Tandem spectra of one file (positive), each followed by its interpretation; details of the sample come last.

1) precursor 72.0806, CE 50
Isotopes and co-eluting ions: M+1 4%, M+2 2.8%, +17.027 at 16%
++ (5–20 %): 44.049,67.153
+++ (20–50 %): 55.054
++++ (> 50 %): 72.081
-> C4H10N+; most likely C4H9N as [M+H]+. No structure assigned. tR 13.0 min.
Peak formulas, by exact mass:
  44.049 = C2H6N+
  55.054 = C4H7+
  72.081 = C4H10N+ precursor
Chance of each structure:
  0.22 Pyrrolidine, C1CCNC1 as [M+H]+
  0.03 1-aminobutan-2-ol, CCC(O)CN as [M+H-H2O]+
  0.75 not listed

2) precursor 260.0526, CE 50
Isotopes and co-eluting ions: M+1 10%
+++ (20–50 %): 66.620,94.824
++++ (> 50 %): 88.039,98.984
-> C6H15NO8P+; most likely C6H14NO8P as [M+H]+. No structure assigned. Likely class: Glycerophospholipids. tR 13.0 min.
Peak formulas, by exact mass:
  88.039 = C3H6NO2+
  98.984 = H4O4P+
Chance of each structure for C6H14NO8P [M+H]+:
  0.41 glycero-3-phosphoserine, NC(COP(=O)(O)OCC(O)CO)C(=O)O
  0.07 NC(COP(=O)(O)OC(CO)CO)C(=O)O
  0.52 not listed

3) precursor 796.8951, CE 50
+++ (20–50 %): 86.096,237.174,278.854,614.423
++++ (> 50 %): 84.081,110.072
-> By mass alone: 110.072 C5H8N3+, 86.096 C5H12N+, 84.081 C5H10N+. Formula: undetermined. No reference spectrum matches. tR 13.0 min.

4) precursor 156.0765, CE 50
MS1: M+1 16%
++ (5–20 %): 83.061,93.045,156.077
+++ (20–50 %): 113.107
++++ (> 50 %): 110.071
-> Likely histidine, NC(Cc1c[nH]cn1)C(=O)O (C6H9N3O2, [M+H]+). Likely class: Carboxylic acids and derivatives. tR 13.0 min.
Peak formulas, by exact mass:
  83.061 = C4H7N2+ (*Cc1c[nH]cn1)
  93.045 = C5H5N2+
  110.071 = C5H8N3+ histidine immonium
  156.077 = C6H10N3O2+ precursor
Chance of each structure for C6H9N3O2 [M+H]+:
  0.86 histidine, NC(Cc1c[nH]cn1)C(=O)O
  0.14 not listed

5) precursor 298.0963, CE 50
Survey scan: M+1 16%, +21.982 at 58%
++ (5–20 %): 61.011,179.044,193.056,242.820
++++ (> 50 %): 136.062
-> [M+H]+ of C11H15N5O3S; a weak lead is 5'-methylthioadenosine, CSCC1OC(n2cnc3c(N)ncnc32)C(O)C1O or something close to it. tR 13.0 min.
Peak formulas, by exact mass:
  61.011 = C2H5S+
  136.062 = C5H6N5+
  179.044 = C8H7N2O3+
Chance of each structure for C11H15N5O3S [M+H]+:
  0.34 5'-methylthioadenosine, CSCC1OC(n2cnc3c(N)ncnc32)C(O)C1O
  0.66 not listed

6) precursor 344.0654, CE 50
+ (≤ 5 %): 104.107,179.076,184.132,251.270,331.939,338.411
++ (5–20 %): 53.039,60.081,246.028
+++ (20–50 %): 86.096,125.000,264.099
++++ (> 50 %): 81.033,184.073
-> Precursor loses HPO3 to 264.099. By mass alone: 86.096 C5H12N+, 81.033 C5H5O+, 60.081 C3H10N+, 53.039 C4H5+. Candidate ion formulas, none certain: C10H20NO8P2+, score 0.27. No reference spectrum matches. tR 13.0 min.

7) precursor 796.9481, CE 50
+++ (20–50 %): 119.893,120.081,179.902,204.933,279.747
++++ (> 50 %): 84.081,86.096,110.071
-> By mass alone: 120.081 C8H10N+, 110.071 C5H8N3+, 86.096 C5H12N+, 84.081 C5H10N+. Formula: undetermined. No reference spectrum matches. tR 13.0 min.

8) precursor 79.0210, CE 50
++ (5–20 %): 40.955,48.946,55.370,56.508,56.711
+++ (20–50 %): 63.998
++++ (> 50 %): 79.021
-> C2H7OS+; most likely C2H6OS as [M+H]+. No structure assigned. tR 13.0 min.

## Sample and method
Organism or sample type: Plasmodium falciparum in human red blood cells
Acquired on: Thermo Orbitrap Exploris 240
Dose: 41 µM
Material: red blood cells
Strain: PfD7-GFP
Time: 12 h
Health: infected
Sample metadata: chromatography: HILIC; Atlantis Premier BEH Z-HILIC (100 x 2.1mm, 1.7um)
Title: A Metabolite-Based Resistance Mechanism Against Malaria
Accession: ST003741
